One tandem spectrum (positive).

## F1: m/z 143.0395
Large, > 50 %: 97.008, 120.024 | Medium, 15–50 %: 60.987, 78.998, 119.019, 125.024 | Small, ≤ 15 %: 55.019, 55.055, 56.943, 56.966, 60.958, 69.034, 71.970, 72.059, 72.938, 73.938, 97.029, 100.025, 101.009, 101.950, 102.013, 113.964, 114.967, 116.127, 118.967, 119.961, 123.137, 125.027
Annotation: By mass alone: 69.034 C4H5O+, 55.055 C4H7+. Retention time: 5.9 min.

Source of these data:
Organism or sample type: Arabidopsis thaliana
Acquired on: Q Exactive
Extract: methanol-water (1:1)
Method: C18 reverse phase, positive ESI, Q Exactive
Treatment: wounding
Material: leaves
Genotype: wild type (Col)
Time: 3 h after wounding
Setting: far-red enriched light
Dataset: Athaliana WT mutant 0-6h positive mode
